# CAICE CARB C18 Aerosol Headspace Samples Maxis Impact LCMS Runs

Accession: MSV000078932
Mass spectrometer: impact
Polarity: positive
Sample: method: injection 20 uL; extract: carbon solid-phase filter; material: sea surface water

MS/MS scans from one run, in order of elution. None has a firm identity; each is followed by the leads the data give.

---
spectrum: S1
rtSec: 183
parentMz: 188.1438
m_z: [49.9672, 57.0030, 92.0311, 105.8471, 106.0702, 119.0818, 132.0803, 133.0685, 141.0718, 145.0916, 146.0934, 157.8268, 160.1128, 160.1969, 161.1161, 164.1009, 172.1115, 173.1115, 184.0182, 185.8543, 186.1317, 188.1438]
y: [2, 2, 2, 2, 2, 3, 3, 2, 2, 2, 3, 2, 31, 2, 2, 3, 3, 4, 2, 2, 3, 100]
Ion C13H18N+, likely [M+H]+ of C13H17N; structure open.
Ranked candidates for C13H17N [M+H]+: 1,2,3,4,5,6,7,8-octahydroacridine, c1c2c(nc3c1CCCC3)CCCC2, p=0.21; something else, p=0.79
Peak assignments: 188.1438: C13H18N+ precursor; 172.1115: C12H14N+ (loss of CH4); 160.1128: C11H14N+ (loss of C2H4); 132.0803: C9H10N+ (loss of C4H8)

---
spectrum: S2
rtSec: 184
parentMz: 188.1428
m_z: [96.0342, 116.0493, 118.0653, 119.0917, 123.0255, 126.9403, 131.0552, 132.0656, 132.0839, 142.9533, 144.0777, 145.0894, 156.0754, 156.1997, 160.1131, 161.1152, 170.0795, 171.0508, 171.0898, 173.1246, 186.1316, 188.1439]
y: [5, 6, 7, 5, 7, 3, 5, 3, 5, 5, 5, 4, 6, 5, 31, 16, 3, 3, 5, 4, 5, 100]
Ion C13H18N+, likely [M+H]+ of C13H17N; structure open.

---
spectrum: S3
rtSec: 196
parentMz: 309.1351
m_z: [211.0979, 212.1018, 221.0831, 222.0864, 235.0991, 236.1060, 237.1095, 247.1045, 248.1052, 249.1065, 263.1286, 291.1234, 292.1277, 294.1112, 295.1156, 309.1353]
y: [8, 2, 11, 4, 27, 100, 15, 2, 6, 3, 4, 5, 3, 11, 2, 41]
Reads as metal adduct ion.

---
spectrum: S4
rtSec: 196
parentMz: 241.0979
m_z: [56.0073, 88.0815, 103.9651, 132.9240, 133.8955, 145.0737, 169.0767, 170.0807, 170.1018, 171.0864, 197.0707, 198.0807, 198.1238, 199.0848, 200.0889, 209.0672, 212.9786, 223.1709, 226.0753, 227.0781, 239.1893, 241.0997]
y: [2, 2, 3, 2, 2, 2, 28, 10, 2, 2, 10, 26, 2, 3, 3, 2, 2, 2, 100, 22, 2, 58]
Ion C14H13N2O2+, likely [M+H]+ of C14H12N2O2; structure open. A better scan would help confirm this.
Peak assignments: 241.0997: C14H13N2O2+ precursor; 197.0707: C12H9N2O+ (loss of C2H4O); 169.0767: C11H9N2+ (loss of C3H4O2)

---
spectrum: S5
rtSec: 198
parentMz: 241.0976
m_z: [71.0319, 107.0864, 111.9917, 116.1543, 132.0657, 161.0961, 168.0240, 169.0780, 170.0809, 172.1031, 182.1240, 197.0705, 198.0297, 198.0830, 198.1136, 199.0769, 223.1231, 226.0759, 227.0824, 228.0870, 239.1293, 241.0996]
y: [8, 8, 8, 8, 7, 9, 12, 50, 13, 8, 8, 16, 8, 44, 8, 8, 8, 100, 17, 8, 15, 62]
Ion C14H13N2O2+, likely [M+H]+ of C14H12N2O2; structure open. A better scan would help confirm this.
Peak assignments: 241.0996: C14H13N2O2+ precursor; 227.0824: C13H11N2O2+ (loss of CH2); 199.0769: C13H11O2+ (loss of CH2N2); 197.0705: C12H9N2O+ (loss of C2H4O); 169.0780: C11H9N2+ (loss of C3H4O2)

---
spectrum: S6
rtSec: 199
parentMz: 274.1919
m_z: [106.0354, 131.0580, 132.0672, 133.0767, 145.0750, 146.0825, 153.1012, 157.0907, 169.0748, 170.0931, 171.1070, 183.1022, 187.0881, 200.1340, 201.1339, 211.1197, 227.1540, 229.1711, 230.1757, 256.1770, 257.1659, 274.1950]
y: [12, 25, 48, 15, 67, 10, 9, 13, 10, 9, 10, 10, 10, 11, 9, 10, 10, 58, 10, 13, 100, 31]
Ion formula probably C16H24N3O+. A better scan would help confirm this.
Peak assignments: 257.1659: C16H21N2O+ (loss of NH3); 229.1711: C15H21N2+ (loss of CH3NO); 227.1540: C15H19N2+ (loss of CH5NO); 187.0881: C11H11N2O+ (loss of C5H13N); 153.1012: C8H13N2O+ (loss of C8H11N); 145.0750: C9H9N2+ (loss of C7H15NO); 133.0767: C8H9N2+ (loss of C8H15NO)

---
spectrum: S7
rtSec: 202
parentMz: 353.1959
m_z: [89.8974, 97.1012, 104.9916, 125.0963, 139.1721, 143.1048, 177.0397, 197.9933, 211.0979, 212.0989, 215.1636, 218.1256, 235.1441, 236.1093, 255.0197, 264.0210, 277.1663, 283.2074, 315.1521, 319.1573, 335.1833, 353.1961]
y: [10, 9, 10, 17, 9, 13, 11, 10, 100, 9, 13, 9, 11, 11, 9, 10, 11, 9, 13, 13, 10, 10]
Formula candidates: C20H25N4O2+ 0.24. By mass alone: 97.1012 C7H13+.

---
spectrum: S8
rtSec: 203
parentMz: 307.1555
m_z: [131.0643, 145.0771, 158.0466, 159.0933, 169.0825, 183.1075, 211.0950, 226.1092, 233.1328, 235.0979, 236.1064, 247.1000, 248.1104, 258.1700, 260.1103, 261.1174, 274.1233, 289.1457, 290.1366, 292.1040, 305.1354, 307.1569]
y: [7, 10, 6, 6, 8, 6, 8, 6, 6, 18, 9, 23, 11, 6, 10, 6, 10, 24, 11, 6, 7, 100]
Formula candidates: C17H24ClN2O+ 0.16. Neutral losses: H2O to 289.1457, C2H6O to 261.1174.

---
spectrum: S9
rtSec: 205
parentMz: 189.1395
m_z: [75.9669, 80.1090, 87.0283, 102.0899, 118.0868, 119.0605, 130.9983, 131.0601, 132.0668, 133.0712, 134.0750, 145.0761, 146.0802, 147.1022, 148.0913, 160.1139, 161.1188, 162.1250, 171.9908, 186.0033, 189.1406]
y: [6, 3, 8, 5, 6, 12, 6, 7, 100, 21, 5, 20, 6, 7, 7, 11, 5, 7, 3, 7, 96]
Tentatively 2-pentyl-1H-benzimidazole, CCCCCc1nc2ccccc2[nH]1 (C12H16N2, [M+H]+). A better scan would help confirm this.
Ranked candidates for C12H16N2 [M+H]+: 2-pentyl-1H-benzimidazole, CCCCCc1nc2ccccc2[nH]1, p=0.56; 2-(3-methylbutyl)-1H-pyrrolo[2,3-b]pyridine, CC(C)CCc1cc2cccnc2[nH]1, p=0.04; something else, p=0.40
Peak assignments: 189.1406: C12H17N2+ precursor; 160.1139: C11H14N+ (loss of CH3N); 145.0761: C9H9N2+ (loss of C3H8); 131.0601: C8H7N2+ (loss of C4H10); 119.0605: C7H7N2+ (loss of C5H10)

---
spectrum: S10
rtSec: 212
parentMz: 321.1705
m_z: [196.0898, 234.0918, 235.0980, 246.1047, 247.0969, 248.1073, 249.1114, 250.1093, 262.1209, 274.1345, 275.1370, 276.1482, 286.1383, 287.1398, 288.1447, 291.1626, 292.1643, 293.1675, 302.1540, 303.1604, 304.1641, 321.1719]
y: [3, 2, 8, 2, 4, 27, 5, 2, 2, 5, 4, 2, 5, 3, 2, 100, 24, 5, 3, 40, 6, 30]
Reads as metal adduct ion.

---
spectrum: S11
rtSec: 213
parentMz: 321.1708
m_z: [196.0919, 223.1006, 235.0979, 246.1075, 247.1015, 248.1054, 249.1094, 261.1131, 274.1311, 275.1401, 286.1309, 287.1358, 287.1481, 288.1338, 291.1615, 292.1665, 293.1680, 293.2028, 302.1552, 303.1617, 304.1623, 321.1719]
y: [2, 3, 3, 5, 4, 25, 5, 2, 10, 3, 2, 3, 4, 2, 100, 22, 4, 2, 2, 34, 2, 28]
Reads as metal adduct ion.

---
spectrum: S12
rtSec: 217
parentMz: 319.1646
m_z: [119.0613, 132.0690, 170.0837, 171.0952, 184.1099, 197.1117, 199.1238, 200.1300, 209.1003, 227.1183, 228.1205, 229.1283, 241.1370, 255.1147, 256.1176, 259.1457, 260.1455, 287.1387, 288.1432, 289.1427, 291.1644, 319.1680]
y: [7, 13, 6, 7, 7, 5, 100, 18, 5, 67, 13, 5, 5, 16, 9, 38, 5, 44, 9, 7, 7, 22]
Neutral losses: CH4O to 287.1387, C2H4O2 to 259.1457.

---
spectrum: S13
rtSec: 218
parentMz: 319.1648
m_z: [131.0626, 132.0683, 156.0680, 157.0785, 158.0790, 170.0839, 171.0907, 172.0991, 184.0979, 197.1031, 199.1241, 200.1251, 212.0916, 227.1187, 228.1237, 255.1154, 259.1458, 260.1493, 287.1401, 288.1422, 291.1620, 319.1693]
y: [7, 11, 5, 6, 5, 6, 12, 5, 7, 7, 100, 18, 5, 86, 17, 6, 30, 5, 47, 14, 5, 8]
Neutral losses: CH4O to 287.1401, C2H4O2 to 259.1458.

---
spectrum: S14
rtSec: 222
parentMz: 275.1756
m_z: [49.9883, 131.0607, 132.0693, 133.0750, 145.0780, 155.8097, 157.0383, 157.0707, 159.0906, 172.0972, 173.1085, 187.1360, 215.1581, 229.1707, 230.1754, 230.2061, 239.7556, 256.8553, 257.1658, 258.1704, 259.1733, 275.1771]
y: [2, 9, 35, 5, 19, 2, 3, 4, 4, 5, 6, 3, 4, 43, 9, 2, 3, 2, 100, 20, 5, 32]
Likely 9-(1H-benzimidazol-2-yl)nonanoic acid, O=C(O)CCCCCCCCc1nc2ccccc2[nH]1 (C16H22N2O2, [M+H]+).
Ranked candidates for C16H22N2O2 [M+H]+: 9-(1H-benzimidazol-2-yl)nonanoic acid, O=C(O)CCCCCCCCc1nc2ccccc2[nH]1, p=0.70; something else, p=0.30
Peak assignments: 275.1771: C16H23N2O2+ precursor; 257.1658: C16H21N2O+ (loss of H2O); 229.1707: C15H21N2+ (loss of CH2O2); 173.1085: C11H13N2+ (*CCCCc1nc2ccccc2[nH]1); 159.0906: C10H11N2+ (*CCCc1nc2ccccc2[nH]1); 131.0607: C8H7N2+ (*Cc1nc2ccccc2[nH]1)

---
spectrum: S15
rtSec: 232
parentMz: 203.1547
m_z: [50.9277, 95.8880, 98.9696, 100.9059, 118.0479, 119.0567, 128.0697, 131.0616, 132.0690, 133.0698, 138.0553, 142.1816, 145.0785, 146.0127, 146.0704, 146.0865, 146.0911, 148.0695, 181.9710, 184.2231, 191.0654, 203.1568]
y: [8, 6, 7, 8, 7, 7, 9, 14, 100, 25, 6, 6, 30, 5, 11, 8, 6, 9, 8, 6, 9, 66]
Ion C13H19N2+, likely [M+H]+ of C13H18N2; structure open. A better scan would help confirm this.
Ranked candidates for C13H18N2 [M+H]+: 2-hexyl-1H-benzimidazole, CCCCCCc1nc2ccccc2[nH]1, p=0.15; something else, p=0.85
Peak assignments: 131.0616: C8H7N2+ (loss of C5H12)

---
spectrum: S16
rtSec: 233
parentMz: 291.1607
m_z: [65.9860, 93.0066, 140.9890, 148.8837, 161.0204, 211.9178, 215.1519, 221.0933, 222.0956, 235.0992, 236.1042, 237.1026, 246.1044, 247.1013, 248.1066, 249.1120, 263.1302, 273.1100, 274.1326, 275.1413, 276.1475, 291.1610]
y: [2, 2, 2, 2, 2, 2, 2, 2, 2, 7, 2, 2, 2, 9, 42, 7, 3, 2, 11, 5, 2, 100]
Ion C18H19N4+, likely [M+H]+ of C18H18N4; structure open.
Ranked candidates for C18H18N4 [M+H]+: spiro[1,3-dihydroimidazo[4,5-b]phenazine-2,1'-cyclohexane], c1ccc2nc3cc4c(cc3nc2c1)NC1(CCCCC1)N4, p=0.22; something else, p=0.78
Peak assignments: 291.1610: C18H19N4+ precursor; 274.1326: C18H16N3+ (loss of NH3); 263.1302: C16H15N4+ (loss of C2H4); 246.1044: C16H12N3+ (loss of C2H7N); 235.0992: C14H11N4+ (loss of C4H8)

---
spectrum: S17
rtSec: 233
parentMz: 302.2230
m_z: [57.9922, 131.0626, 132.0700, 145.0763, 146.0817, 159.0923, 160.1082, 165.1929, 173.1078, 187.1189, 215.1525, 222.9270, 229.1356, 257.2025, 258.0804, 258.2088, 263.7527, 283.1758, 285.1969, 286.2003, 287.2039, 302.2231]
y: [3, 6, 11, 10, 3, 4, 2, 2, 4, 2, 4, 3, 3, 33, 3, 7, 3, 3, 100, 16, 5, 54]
Ion C18H28N3O+, likely [M+H]+ of C18H27N3O; structure open.
Ranked candidates for C18H27N3O [M+H]+: NC(=O)CCCCCCCCCCc1nc2ccccc2[nH]1 (in silico), p=0.21; something else, p=0.79
Peak assignments: 302.2231: C18H28N3O+ precursor; 285.1969: C18H25N2O+ (loss of NH3); 257.2025: C17H25N2+ (loss of CH3NO); 145.0763: C9H9N2+ (loss of C9H19NO)

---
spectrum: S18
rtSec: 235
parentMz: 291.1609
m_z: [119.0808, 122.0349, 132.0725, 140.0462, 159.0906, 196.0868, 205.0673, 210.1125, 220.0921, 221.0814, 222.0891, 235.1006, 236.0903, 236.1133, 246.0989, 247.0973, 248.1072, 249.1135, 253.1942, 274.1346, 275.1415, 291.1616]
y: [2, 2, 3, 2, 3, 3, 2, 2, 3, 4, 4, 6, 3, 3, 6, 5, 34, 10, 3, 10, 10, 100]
Ion C18H19N4+, likely [M+H]+ of C18H18N4; structure open. A better scan would help confirm this.
Ranked candidates for C18H18N4 [M+H]+: spiro[1,3-dihydroimidazo[4,5-b]phenazine-2,1'-cyclohexane], c1ccc2nc3cc4c(cc3nc2c1)NC1(CCCCC1)N4, p=0.19; something else, p=0.81
Peak assignments: 291.1616: C18H19N4+ precursor; 274.1346: C18H16N3+ (loss of NH3); 247.0973: C15H11N4+ (loss of C3H8); 235.1006: C14H11N4+ (loss of C4H8); 221.0814: C13H9N4+ (loss of C5H10); 196.0868: C12H10N3+ (loss of C6H9N); 159.0906: C10H11N2+ (loss of C8H8N2)

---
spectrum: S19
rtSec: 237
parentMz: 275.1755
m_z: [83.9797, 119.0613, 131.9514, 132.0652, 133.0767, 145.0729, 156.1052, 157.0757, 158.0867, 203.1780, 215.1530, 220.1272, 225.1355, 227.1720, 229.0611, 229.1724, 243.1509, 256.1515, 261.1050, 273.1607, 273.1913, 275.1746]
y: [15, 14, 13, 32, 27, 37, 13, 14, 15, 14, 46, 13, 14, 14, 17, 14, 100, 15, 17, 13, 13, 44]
Composition C16H23N2O2+; not identified further. A better scan would help confirm this.

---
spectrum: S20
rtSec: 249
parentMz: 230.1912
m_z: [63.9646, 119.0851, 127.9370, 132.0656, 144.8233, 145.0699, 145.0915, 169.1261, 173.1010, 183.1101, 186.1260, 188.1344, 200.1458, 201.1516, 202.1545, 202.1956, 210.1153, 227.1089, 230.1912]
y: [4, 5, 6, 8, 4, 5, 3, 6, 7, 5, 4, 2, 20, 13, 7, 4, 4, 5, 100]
Ion formula probably C16H24N+. A better scan would help confirm this.

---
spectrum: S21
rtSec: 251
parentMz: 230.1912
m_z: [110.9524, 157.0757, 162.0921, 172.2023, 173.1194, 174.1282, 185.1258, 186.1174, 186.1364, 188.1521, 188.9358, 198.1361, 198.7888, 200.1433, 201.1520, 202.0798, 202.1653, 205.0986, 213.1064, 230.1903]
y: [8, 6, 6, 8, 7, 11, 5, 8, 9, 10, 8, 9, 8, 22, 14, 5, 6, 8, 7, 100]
Ion formula probably C16H24N+. A better scan would help confirm this.

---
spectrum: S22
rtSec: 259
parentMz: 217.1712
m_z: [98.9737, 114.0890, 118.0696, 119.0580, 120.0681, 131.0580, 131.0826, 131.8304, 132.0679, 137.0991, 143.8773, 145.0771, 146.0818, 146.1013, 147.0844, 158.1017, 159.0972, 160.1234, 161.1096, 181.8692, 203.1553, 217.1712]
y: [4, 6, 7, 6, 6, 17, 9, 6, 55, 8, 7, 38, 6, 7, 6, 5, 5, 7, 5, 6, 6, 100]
Tentatively 2-heptyl-1H-benzimidazole, CCCCCCCc1nc2ccccc2[nH]1 (C14H20N2, [M+H]+). A better scan would help confirm this.
Ranked candidates for C14H20N2 [M+H]+: 2-heptyl-1H-benzimidazole, CCCCCCCc1nc2ccccc2[nH]1, p=0.62; something else, p=0.38
Peak assignments: 217.1712: C14H21N2+ precursor; 203.1553: C13H19N2+ (loss of CH2); 145.0771: C9H9N2+ (loss of C5H12)
